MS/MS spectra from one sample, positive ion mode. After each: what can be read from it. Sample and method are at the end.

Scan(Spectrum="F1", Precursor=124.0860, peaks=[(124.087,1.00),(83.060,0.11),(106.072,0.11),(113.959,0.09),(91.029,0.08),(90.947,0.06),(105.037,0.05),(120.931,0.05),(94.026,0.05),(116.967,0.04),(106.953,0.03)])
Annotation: Ion formula C6H10N3+; adduct and structure open. This scan alone may not settle the call. Retention time: 684 s.

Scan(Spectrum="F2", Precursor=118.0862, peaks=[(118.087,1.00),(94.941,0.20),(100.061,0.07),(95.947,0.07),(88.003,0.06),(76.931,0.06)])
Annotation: Best ion formula, uncertain: C5H12NO2+. Retention time: 700 s.

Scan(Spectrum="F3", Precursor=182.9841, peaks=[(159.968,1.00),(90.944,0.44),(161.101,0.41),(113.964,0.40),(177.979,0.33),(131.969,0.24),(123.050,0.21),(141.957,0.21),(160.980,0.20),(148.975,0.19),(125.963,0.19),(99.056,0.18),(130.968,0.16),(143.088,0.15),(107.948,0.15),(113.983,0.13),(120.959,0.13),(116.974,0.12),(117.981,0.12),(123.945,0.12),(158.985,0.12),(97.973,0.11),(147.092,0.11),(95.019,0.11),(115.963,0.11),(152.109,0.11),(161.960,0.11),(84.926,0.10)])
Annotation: Likely inorganic or metal-containing ion. This scan alone may not settle the call. Retention time: 683 s.

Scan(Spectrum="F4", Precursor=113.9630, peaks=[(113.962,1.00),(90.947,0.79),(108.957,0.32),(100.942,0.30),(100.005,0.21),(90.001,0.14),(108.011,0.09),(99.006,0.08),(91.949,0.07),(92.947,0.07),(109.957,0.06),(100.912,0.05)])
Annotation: Likely inorganic or metal-containing ion. Retention time: 692 s.

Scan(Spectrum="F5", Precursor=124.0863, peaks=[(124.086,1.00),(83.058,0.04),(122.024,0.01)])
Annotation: Ion formula C6H10N3+; adduct and structure open. This scan alone may not settle the call. Retention time: 705 s.

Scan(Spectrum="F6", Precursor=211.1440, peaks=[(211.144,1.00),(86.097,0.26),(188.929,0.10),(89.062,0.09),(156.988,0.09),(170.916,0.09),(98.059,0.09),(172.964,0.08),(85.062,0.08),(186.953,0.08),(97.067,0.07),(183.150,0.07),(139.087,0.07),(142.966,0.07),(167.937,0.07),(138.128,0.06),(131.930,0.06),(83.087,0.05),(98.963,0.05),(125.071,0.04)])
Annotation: C11H19N2O2+; most likely C11H18N2O2 as [M+H]+. No structure assigned. Retention time: 692 s.

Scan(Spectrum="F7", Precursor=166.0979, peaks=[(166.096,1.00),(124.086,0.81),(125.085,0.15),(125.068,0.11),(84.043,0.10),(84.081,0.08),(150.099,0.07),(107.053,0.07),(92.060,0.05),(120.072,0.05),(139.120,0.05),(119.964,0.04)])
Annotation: C8H12N3O+; most likely C8H11N3O as [M+H]+. No structure assigned. This scan alone may not settle the call. Retention time: 711 s.
Assigned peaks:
- 84.043 C4H6NO+ loss of C4H6N2
- 84.081 C5H10N+ loss of C3H2N2O
- 124.086 C6H10N3+ loss of C2H2O
- 166.096 C8H12N3O+ precursor
Candidates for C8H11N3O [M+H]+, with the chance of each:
- N-(2,5-dimethylpyrimidin-4-yl)acetamide, CC(=O)Nc1nc(C)ncc1C (in silico) 0.08
- CC(=O)Nc1cnc(C)nc1C (in silico) 0.04
- CC(=O)Nc1nc(C)cnc1C (in silico) 0.03
- something else 0.85

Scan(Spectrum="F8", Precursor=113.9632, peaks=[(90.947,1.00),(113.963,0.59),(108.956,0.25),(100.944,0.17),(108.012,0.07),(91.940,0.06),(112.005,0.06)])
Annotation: Likely inorganic or metal-containing ion. Retention time: 693 s.

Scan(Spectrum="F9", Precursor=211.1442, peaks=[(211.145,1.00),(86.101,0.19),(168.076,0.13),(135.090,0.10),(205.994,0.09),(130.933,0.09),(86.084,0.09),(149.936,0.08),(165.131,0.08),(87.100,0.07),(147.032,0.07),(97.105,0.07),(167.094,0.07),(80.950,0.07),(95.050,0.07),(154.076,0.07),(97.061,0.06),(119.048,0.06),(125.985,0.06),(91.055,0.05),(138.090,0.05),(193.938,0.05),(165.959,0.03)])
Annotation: Ion formula C11H19N2O2+; adduct and structure open. This scan alone may not settle the call. Retention time: 690 s.

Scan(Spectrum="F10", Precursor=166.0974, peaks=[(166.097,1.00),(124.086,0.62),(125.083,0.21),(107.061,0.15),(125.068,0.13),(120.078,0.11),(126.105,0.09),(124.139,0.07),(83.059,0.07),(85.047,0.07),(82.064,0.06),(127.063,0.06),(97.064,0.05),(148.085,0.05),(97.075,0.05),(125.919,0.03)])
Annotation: C8H12N3O+; most likely C8H11N3O as [M+H]+. No structure assigned. Retention time: 712 s.
Assigned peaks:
- 82.064 C5H8N+ loss of C3H4N2O
- 83.059 C4H7N2+ loss of C4H5NO
- 97.064 C6H9O+ loss of C2H3N3
- 97.075 C5H9N2+ loss of C3H3NO
- 107.061 C6H7N2+ loss of C2H5NO
- 124.086 C6H10N3+ loss of C2H2O
- 148.085 C8H10N3+ loss of H2O
- 166.097 C8H12N3O+ precursor
Candidates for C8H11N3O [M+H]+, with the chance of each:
- N-(2,5-dimethylpyrimidin-4-yl)acetamide, CC(=O)Nc1nc(C)ncc1C (in silico) 0.09
- CC(=O)Nc1cnc(C)nc1C (in silico) 0.04
- CC(=O)Nc1nc(C)cnc1C (in silico) 0.04
- something else 0.83

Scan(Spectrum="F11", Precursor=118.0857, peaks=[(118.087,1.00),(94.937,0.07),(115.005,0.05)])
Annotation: Ion formula C5H12NO2+; adduct and structure open. This scan alone may not settle the call. Retention time: 701 s.

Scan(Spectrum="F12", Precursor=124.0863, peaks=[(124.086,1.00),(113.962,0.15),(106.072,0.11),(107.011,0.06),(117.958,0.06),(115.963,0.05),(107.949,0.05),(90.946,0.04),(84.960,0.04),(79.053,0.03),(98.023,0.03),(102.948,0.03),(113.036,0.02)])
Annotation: Ion formula C6H10N3+; adduct and structure open. This scan alone may not settle the call. Retention time: 687 s.

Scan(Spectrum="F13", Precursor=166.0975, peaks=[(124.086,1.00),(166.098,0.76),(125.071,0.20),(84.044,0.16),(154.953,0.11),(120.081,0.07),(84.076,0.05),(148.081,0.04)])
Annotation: C8H12N3O+; most likely C8H11N3O as [M+H]+. No structure assigned. Retention time: 716 s.
Assigned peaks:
- 84.044 C4H6NO+ loss of C4H6N2
- 124.086 C6H10N3+ loss of C2H2O
- 125.071 C6H9N2O+ loss of C2H3N
- 166.098 C8H12N3O+ precursor
Candidates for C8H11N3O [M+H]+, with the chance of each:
- CC(=O)Nc1ccc(C)c(N)n1 (in silico) 0.08
- CC(=O)Nc1cc(C)cc(N)n1 (in silico) 0.04
- CC(=O)Nc1nc(N)ccc1C (in silico) 0.03
- something else 0.85

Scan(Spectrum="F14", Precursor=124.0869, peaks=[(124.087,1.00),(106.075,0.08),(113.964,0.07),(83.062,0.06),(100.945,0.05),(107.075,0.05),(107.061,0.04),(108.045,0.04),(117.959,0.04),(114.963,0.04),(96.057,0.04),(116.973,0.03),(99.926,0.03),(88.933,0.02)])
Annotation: Ion formula C6H10N3+; adduct and structure open. This scan alone may not settle the call. Retention time: 689 s.

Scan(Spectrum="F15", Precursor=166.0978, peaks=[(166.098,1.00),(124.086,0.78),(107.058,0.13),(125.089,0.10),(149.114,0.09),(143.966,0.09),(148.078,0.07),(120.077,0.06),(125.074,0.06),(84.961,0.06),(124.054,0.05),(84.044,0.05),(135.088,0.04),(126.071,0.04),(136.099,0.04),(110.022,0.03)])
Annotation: C8H12N3O+; most likely C8H11N3O as [M+H]+. No structure assigned. This scan alone may not settle the call. Retention time: 717 s.
Assigned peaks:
- 84.044 C4H6NO+ loss of C4H6N2
- 124.086 C6H10N3+ loss of C2H2O
- 166.098 C8H12N3O+ precursor

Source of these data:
Organism listed for the study: Escherichia coli
Instrument: maXis 4G
Preparation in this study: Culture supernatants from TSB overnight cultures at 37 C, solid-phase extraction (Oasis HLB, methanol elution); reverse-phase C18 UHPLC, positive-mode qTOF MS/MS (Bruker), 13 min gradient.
Extract: solid-phase extraction, methanol eluate
Medium: tryptic soy broth
Material: culture supernatant
Study: AMG Bloom Attack
Accession: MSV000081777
